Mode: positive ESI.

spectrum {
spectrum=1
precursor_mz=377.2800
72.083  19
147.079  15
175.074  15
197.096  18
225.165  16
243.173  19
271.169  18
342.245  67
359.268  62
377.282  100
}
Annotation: Tentative composition C22H37N2O3+. (p = 0.87). Elutes at 15.1 min.
Peak formulas, by exact mass: 197.096 C14H13O+ (loss of C8H24N2O2); 243.173 C17H23O+ (loss of C5H14N2O2); 342.245 C22H32NO2+ (loss of H2O + NH3); 359.268 C22H35N2O2+ (loss of H2O); 377.282 C22H37N2O3+ (precursor)

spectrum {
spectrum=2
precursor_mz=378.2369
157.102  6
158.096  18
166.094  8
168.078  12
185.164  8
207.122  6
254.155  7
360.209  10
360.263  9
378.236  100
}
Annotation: Likely formula C18H33N3O4 ([M+Na]+, ion C18H33N3NaO4+). Another ion of the same compound would help confirm this. (p = 0.87). Elutes at 15.2 min.
Peak formulas, by exact mass: 157.102 C12H13+; 158.096 C11H12N+; 185.164 C10H21N2O+ (loss of C8H12NNaO3); 254.155 C17H20NO+ (loss of CH13N2NaO3); 378.236 C18H33N3NaO4+ (precursor)

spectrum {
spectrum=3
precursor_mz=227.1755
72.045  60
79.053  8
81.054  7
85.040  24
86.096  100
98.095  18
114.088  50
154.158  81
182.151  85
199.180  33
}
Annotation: Small ions: 154.158 C10H20N+, 86.096 C5H12N+, 85.040 C3H5N2O+, 72.045 C3H6NO+. Formula: undetermined. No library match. Elutes at 15.2 min.

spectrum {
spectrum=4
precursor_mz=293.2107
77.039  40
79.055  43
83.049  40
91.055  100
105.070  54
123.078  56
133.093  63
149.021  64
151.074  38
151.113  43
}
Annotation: Composition C18H29O3+; not identified further. Elutes at 15.2 min.

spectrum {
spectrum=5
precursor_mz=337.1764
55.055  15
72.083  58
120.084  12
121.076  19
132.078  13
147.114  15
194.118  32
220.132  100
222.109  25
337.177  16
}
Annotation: Tentative composition C17H25N2O5+. A better scan would help confirm this. (p = 0.71). Elutes at 15.2 min.
Possible structures for C17H24N2O5 [M+H]+ (probability): CC(C)CC(NC(=O)C(Cc1ccccc1)NCC(=O)O)C(=O)O, p=0.28; not listed, p=0.72
Peak formulas, by exact mass: 55.055 C4H7+; 121.076 C7H9N2+; 147.114 C6H15N2O2+ (loss of C11H10O3); 194.118 C11H16NO2+ (loss of C6H9NO3); 220.132 C13H18NO2+ (loss of C4H7NO3); 337.177 C17H25N2O5+ (precursor)

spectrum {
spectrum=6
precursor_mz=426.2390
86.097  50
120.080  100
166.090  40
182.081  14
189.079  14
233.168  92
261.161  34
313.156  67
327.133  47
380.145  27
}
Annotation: [M+H]+ of C24H31N3O4; a weak lead is Leu-Phe-Phe, CC(C)CC(N)C(=O)NC(Cc1ccccc1)C(=O)NC(Cc1ccccc1)C(=O)O or something close to it. Likely class: Polypeptides. (p = 0.51). Elutes at 15.2 min.
Possible structures for C24H31N3O4 [M+H]+ (probability): Leu-Phe-Phe, CC(C)CC(N)C(=O)NC(Cc1ccccc1)C(=O)NC(Cc1ccccc1)C(=O)O, p=0.15; Phe-Leu-Phe, CC(C)CC(NC(=O)C(N)Cc1ccccc1)C(=O)NC(Cc1ccccc1)C(=O)O, p=0.06; Ile-Phe-Phe, CCC(C)C(N)C(=O)NC(Cc1ccccc1)C(=O)NC(Cc1ccccc1)C(=O)O, p=0.03; not listed, p=0.76
Peak formulas, by exact mass: 86.097 C5H12N+; 120.080 C8H10N+; 182.081 C9H12NO3+; 189.079 C11H11NO2+•; 261.161 C15H21N2O2+ (loss of C9H11NO2); 313.156 C18H21N2O3+ (loss of C6H11NO); 327.133 C18H19N2O4+ (loss of C6H13N)

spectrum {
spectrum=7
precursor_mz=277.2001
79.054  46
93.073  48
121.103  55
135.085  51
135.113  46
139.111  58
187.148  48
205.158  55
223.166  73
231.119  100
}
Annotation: Formula: undetermined. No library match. Elutes at 15.2 min.

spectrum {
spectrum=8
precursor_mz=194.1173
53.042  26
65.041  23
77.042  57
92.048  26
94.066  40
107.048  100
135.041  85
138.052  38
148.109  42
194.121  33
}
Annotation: Likely formula C11H15NO2 ([M+H]+, ion C11H16NO2+). Much of the strong signal is not assigned to this ion. Elutes at 15.3 min.

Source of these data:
Source given for the study: vinegar
Instrument: Agilent 5977B,  TripleTOF5600
Sample metadata: material: commercial vinegar
Study: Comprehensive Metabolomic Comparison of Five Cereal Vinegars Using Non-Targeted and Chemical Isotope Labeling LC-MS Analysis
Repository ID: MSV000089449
